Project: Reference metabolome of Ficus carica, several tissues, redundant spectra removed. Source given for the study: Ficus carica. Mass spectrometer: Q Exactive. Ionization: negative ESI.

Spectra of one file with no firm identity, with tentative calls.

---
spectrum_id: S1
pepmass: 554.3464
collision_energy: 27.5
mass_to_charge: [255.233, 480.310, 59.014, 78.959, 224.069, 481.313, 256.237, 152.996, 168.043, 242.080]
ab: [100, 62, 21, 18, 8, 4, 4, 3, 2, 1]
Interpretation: Probably LPC 16:0, C24H50NO7P, as [M+CH3COO]-. Confidence 0.76.
Peak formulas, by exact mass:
  m/z 59.014 C2H3O2-
  m/z 78.959 O3P-
  m/z 224.069 C7H15NO5P-
  m/z 255.233 C16H31O2-
  m/z 480.310 C23H47NO7P-

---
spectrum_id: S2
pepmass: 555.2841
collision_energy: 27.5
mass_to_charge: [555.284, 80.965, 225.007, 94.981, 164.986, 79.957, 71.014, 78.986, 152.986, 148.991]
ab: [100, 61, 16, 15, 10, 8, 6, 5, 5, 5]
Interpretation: Tentatively the lipid SQMG 16:0 (C25H48O11S, [M-H]-). Confidence 0.62.
Peak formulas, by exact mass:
  m/z 71.014 C3H3O2-
  m/z 78.986 CH3O2S-
  m/z 80.965 HO3S-
  m/z 94.981 CH3O3S-
  m/z 148.991 C4H5O4S-
  m/z 152.986 C3H5O5S-
  m/z 164.986 C4H5O5S-
  m/z 225.007 C6H9O7S-
  m/z 555.284 C25H47O11S- (precursor)

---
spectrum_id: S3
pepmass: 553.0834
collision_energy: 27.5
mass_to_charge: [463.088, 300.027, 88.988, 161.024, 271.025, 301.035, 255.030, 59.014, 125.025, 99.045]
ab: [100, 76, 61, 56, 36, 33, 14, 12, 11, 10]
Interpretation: C23H21O16-; most likely C23H22O16 as [M-H]-. No structure assigned. Confidence 0.71.
Peak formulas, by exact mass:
  m/z 59.014 C2H3O2-
  m/z 88.988 C2HO4-
  m/z 99.045 C5H7O2-
  m/z 125.025 C6H5O3-
  m/z 161.024 C9H5O3-
  m/z 300.027 C15H8O7-•
  m/z 463.088 C21H19O12-

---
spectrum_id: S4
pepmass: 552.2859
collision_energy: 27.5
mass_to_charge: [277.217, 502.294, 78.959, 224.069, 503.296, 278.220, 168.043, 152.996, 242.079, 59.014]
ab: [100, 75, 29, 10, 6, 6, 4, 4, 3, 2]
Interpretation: Tentatively the lipid LPC 18:3 (C26H48NO7P, [M+Cl]-). Confidence 0.60.
Peak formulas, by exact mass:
  m/z 277.217 C18H29O2-

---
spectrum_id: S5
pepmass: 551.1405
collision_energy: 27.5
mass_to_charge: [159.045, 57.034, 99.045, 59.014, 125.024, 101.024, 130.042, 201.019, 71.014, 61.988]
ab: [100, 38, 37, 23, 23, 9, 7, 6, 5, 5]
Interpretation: Tentative composition C25H27O14-. Confidence 0.83.
Peak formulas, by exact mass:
  m/z 57.034 C3H5O-
  m/z 59.014 C2H3O2-
  m/z 71.014 C3H3O2-
  m/z 99.045 C5H7O2-
  m/z 101.024 C4H5O3-
  m/z 125.024 C6H5O3-
  m/z 159.045 C10H7O2-

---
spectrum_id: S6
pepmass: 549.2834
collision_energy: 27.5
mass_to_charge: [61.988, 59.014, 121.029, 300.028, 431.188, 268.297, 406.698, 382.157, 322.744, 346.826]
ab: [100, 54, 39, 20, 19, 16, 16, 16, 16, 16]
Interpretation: Low-mass fragments fit 121.029 C7H5O2-, 59.014 C2H3O2-. No confident formula. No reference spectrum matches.

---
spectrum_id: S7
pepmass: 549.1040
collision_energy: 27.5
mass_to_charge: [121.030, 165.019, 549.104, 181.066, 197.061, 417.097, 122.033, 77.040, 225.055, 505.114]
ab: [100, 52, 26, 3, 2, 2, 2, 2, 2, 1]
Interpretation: [M-H]- of C28H22O12; a weak lead is O=C(O)c1ccc(C(=O)OCCOC(=O)c2ccc(C(=O)OCCOC(=O)c3ccc(C(=O)O)cc3)cc2)cc1 or something close to it. Confidence 0.50.
Candidates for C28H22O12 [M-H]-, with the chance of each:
  O=C(O)c1ccc(C(=O)OCCOC(=O)c2ccc(C(=O)OCCOC(=O)c3ccc(C(=O)O)cc3)cc2)cc1 38%
  other 62%
Peak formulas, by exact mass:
  m/z 121.030 C7H5O2-
  m/z 165.019 C8H5O4-
  m/z 549.104 C28H21O12- (precursor)

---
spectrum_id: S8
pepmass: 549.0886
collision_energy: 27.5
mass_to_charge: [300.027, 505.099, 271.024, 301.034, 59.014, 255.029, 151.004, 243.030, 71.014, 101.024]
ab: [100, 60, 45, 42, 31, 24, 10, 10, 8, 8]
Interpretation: C24H21O15-; most likely C24H22O15 as [M-H]-. No structure assigned.

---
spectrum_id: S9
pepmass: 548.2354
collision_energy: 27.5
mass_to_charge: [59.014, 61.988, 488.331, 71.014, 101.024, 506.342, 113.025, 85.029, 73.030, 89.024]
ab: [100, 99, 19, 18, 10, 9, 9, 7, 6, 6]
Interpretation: Tentative composition C24H38NO13-. Confidence 0.57.
Peak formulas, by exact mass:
  m/z 59.014 C2H3O2-
  m/z 71.014 C3H3O2-
  m/z 73.030 C3H5O2-
  m/z 85.029 C4H5O2-
  m/z 89.024 C3H5O3-
  m/z 101.024 C4H5O3-
  m/z 113.025 C5H5O3-

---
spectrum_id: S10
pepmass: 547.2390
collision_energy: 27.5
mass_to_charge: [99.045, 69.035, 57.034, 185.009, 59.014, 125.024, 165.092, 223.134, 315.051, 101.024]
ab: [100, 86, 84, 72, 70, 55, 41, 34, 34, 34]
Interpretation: Tentative composition C25H39O13-. Confidence 0.59.
Peak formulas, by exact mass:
  m/z 57.034 C3H5O-
  m/z 59.014 C2H3O2-
  m/z 69.035 C4H5O-
  m/z 99.045 C5H7O2-
  m/z 101.024 C4H5O3-
  m/z 125.024 C6H5O3-
  m/z 165.092 C10H13O2-
  m/z 185.009 C7H5O6-
  m/z 223.134 C13H19O3-

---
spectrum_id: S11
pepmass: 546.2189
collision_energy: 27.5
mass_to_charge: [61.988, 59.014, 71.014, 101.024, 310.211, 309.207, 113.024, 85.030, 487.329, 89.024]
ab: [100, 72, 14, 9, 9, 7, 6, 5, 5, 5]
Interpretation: Tentative composition C24H36NO13-. Confidence 0.66.
Peak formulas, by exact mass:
  m/z 59.014 C2H3O2-
  m/z 71.014 C3H3O2-
  m/z 85.030 C4H5O2-
  m/z 89.024 C3H5O3-
  m/z 101.024 C4H5O3-
  m/z 113.024 C5H5O3-

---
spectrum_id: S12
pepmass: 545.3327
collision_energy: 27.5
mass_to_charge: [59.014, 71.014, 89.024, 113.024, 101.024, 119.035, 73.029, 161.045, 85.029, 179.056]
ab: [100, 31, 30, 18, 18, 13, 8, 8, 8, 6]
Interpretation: C28H49O10-; most likely C28H50O10 as [M-H]-. No structure assigned. Confidence 0.85.
Peak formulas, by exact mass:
  m/z 59.014 C2H3O2-
  m/z 71.014 C3H3O2-
  m/z 73.029 C3H5O2-
  m/z 85.029 C4H5O2-
  m/z 89.024 C3H5O3-
  m/z 101.024 C4H5O3-
  m/z 113.024 C5H5O3-
  m/z 119.035 C4H7O4-
  m/z 161.045 C6H9O5-
  m/z 179.056 C6H11O6-

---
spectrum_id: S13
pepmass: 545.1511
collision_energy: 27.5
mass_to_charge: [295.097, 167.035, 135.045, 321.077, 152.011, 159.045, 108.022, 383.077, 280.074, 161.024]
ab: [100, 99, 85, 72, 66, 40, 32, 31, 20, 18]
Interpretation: No confident formula. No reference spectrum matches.

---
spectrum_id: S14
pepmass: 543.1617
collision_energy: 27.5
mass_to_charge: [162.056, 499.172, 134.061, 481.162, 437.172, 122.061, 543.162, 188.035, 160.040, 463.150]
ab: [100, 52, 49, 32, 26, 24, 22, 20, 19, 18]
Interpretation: Losses from the precursor: CO2 to 499.172. Low-mass fragments fit 122.061 C7H8NO-. Ranked ion formulas (unconfirmed): C26H27N2O11- 0.45. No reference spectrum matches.

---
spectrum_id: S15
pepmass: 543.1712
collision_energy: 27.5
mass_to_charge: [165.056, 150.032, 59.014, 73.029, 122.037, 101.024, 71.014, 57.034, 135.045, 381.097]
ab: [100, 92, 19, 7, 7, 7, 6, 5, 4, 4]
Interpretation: Ranked ion formulas (unconfirmed): C24H31O14- 0.83. Top candidate: [M-H]- of C24H32O14. Assuming C24H31O14-: fragment formulas: 165.056 C9H9O3-, 135.045 C8H7O2-, 101.024 C4H5O3-, 73.029 C3H5O2-, 71.014 C3H3O2-, 59.014 C2H3O2-, 57.034 C3H5O-. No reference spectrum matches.
